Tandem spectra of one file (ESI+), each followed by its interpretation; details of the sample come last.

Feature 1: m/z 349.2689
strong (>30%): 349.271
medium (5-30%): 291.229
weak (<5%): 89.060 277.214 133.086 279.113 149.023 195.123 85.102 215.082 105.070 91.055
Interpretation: Small ions: 89.060 C4H9O2+, 85.102 C6H13+. Commonly read as 89.060 (polyethylene glycol unit), though other structures fit. Tentative formulas, best first: C17H37N2O5+ (75% of fragment height). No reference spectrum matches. Observed at 6.9 min.

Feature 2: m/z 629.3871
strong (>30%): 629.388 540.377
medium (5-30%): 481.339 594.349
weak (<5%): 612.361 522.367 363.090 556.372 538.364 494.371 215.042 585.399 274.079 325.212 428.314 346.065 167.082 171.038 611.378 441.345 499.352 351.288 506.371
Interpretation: Tentative composition C32H54N4NaO7+. Observed at 6.8 min.
Fragment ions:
  629.388 C32H54N4NaO7+ (precursor)
  612.361 C32H51N3NaO7+
  585.399 C31H54N4NaO5+
  522.367 C30H49N3NaO3+
  494.371 C29H49N3NaO2+
  363.090 C13H16N4NaO7+
  274.079 C11H13N3NaO4+

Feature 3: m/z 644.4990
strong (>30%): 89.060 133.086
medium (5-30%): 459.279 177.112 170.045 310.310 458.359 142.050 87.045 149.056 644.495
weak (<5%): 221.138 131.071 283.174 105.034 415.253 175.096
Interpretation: C32H70NO11+; most likely C32H66O11 as [M+NH4]+. No structure assigned. Observed at 6.8 min.
Fragment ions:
  644.495 C32H70NO11+ (precursor)
  459.279 C20H43O11+
  310.310 C20H40NO+
  221.138 C10H21O5+
  177.112 C8H17O4+
  170.045 C7H8NO4+
  133.086 C6H13O3+
  89.060 C4H9O2+
  87.045 C4H7O2+
Ranked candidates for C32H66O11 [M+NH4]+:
  CCCCCCCCCCCCOCCOCCOCCOCCOCCOCCOCCOCCOCCOCCO 0.37
  CC(C)CC(C)CC(CC(C)C)OCCOCCOCCOCCOCCOCCOCCOCCOCCOCCO 0.06
  CCCCCCCCCCC(C)OCCOCCOCCOCCOCCOCCOCCOCCOCCOCCO (in silico) 0.04
  none of these 0.53

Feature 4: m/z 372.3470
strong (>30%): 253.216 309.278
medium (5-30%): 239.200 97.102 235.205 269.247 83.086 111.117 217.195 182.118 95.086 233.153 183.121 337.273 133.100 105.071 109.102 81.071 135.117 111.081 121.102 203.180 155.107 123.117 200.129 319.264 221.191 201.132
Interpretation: Tentative composition C22H46NO3+. Much of the strong signal is not assigned to this ion. Observed at 6.9 min.

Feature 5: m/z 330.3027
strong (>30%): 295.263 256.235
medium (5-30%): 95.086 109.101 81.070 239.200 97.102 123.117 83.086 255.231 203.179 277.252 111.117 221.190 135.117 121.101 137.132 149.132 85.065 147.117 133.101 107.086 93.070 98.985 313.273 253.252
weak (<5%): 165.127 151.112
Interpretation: Small ions: 123.117 C9H15+, 121.101 C9H13+, 111.117 C8H15+, 109.101 C8H13+, 107.086 C8H11+, 97.102 C7H13+, 95.086 C7H11+, 93.070 C7H9+, 85.065 C5H9O+, 83.086 C6H11+, 81.070 C6H9+. No formula scored well. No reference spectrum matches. Observed at 6.9 min.

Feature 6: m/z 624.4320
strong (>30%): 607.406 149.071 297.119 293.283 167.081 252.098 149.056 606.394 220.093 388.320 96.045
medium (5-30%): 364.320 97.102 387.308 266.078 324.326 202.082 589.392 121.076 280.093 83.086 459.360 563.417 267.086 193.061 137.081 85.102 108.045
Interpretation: [M+NH4]+ of C32H54N4O7; a weak lead is Rakicidin A, C=C1C=CC(=O)N(C)CC(=O)NC(C(O)C(N)=O)C(=O)OC(C(C)CCCCCCCCCCCC(C)C)C(C)C(=O)N1 or something close to it. Class: Peptidomimetics. Observed at 6.9 min.
Fragment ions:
  607.406 C32H55N4O7+
  563.417 C31H55N4O5+
  459.360 C28H47N2O3+
  388.320 C25H42NO2+
  364.320 C23H42NO2+
  324.326 C21H42NO+
  297.119 C12H17N4O5+
  293.283 C20H37O+
  280.093 C12H14N3O5+
  267.086 C13H15O6+
  266.078 C11H12N3O5+
  252.098 C11H14N3O4+
  220.093 C7H14N3O5+
  202.082 C7H12N3O4+
  193.061 C9H9N2O3+
  167.081 C8H11N2O2+
  149.071 C8H9N2O+
  149.056 C4H9N2O4+
  137.081 C5H13O4+
  121.076 C7H9N2+
  108.045 C6H6NO+
  97.102 C7H13+
  96.045 C5H6NO+
  85.102 C6H13+
  83.086 C6H11+
Ranked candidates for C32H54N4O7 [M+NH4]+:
  Rakicidin A, C=C1C=CC(=O)N(C)CC(=O)NC(C(O)C(N)=O)C(=O)OC(C(C)CCCCCCCCCCCC(C)C)C(C)C(=O)N1 0.29
  Rakicidin H, C=C1C=CC(=O)N(C)CC(=O)NC(C(O)C(N)=O)C(=O)OC(C(C)CCCCCCCCCCCCCC)C(C)C(=O)N1 0.13
  C=C1C=CC(=O)N(C)CC(=O)NC(C(O)C(N)=O)C(=O)OC(C(C)CCCCCCCCCCCCC(C)C)CC(=O)N1 0.06
  none of these 0.52

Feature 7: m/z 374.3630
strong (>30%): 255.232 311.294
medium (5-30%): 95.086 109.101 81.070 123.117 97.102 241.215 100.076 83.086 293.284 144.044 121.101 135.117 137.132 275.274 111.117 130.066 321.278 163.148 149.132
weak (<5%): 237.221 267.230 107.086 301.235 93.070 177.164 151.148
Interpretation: Tentative composition C22H48NO3+. A better scan would help confirm this. Observed at 6.8 min.
Fragment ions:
  311.294 C20H39O2+
  293.284 C20H37O+
  275.274 C20H35+
  163.148 C12H19+
  149.132 C11H17+
  137.132 C10H17+
  135.117 C10H15+
  123.117 C9H15+
  121.101 C9H13+
  111.117 C8H15+
  109.101 C8H13+
  97.102 C7H13+
  95.086 C7H11+
  83.086 C6H11+
  81.070 C6H9+

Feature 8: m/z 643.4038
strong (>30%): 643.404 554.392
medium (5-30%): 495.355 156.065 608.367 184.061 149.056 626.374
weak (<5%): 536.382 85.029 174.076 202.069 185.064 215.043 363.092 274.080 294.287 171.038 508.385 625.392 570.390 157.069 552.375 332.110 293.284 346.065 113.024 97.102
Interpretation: Likely Rakicidin B, C=C1C=CC(=O)N(C)CC(=O)NC(C(O)C(N)=O)C(=O)OC(C(C)CCCCCCCCCCCCC(C)C)C(C)C(=O)N1 or a close isomer (C33H56N4O7, [M+Na]+). Observed at 6.9 min.
Fragment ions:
  643.404 C33H56N4NaO7+ (precursor)
  625.392 C33H54N4NaO6+
  552.375 C31H51N3NaO4+
  536.382 C31H51N3NaO3+
  363.092 C13H16N4NaO7+
  332.110 C15H19NNaO6+
  294.287 C16H37N3Na+
  293.284 C20H37O+
  274.080 C11H13N3NaO4+
  215.043 C9H8N2NaO3+
  202.069 C6H13NNaO5+
  184.061 C8H10NO4+
  174.076 C7H12NO4+
  171.038 C4H8N2NaO4+
  156.065 C7H10NO3+
  149.056 C4H9N2O4+
  85.029 C4H5O2+
Ranked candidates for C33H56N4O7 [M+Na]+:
  Rakicidin B, C=C1C=CC(=O)N(C)CC(=O)NC(C(O)C(N)=O)C(=O)OC(C(C)CCCCCCCCCCCCC(C)C)C(C)C(=O)N1 0.32
  Rakicidin I, C=C1C=CC(=O)N(C)CC(=O)NC(C(O)C(N)=O)C(=O)OC(C(C)CCCCCCCCCCCCCCC)C(C)C(=O)N1 0.08
  none of these 0.60

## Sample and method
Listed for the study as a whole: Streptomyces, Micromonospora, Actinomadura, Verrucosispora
Instrument: Q Exactive
Study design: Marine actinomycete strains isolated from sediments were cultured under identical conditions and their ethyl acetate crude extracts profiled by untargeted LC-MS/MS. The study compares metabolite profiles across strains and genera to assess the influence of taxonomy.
This injection: time: 7 days; medium: medium A1; material: bacterial culture crude extract; method: Q Exactive, C18, positive mode; extract: ethyl acetate; strain: PTE-024
Dataset: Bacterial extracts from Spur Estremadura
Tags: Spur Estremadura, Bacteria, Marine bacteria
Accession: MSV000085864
